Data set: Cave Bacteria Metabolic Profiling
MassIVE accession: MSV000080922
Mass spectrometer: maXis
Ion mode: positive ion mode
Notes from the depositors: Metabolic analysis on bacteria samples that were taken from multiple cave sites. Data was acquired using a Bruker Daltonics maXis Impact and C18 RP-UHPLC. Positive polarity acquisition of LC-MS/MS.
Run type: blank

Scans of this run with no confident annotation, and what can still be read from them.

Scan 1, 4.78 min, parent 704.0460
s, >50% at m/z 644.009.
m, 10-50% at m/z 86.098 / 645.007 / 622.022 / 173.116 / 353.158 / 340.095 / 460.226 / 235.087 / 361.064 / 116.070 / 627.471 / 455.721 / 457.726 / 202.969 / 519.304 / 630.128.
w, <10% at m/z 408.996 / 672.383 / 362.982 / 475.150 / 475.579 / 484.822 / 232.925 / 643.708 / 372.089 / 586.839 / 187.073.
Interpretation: Small ions: 116.070 C5H10NO2+, 86.098 C5H12N+. Formula: undetermined. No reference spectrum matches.

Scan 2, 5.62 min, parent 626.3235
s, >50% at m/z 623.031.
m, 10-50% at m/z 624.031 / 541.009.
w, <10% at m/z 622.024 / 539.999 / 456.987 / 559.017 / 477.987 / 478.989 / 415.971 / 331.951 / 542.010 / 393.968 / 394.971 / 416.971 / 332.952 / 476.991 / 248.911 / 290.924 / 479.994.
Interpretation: Best ion formula, uncertain: C31H44N7O7+. Some main peaks are unassigned, so the spectrum may be mixed.

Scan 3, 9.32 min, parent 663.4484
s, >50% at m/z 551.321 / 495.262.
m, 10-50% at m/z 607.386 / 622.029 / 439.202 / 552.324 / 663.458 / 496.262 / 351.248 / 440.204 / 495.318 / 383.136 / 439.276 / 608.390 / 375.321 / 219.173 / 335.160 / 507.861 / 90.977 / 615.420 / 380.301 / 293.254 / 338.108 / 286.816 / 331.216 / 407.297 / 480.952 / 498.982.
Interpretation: Precursor loses C4H8 to 607.386. Ion C42H64O4P+, likely [M+H]+ of C42H63O4P; structure open. Some main peaks are unassigned, so the spectrum may be mixed.

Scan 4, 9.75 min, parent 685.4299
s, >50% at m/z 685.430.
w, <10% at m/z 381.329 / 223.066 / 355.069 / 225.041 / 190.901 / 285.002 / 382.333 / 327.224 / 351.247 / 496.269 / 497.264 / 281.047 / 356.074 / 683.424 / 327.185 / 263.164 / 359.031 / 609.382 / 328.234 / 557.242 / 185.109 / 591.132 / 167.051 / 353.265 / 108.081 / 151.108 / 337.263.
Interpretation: Best ion formula, uncertain: C42H63NaO4P+. Another ion of the same compound would help confirm this.

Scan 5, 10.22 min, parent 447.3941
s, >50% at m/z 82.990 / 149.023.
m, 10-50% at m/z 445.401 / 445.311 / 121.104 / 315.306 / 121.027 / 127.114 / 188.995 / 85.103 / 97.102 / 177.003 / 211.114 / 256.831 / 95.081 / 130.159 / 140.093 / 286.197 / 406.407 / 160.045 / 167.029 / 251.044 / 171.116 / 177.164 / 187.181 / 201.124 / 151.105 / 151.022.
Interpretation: Small ions: 130.159 C8H20N+, 127.114 C8H15O+, 97.102 C7H13+, 85.103 C6H13+. Formula: undetermined. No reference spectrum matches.
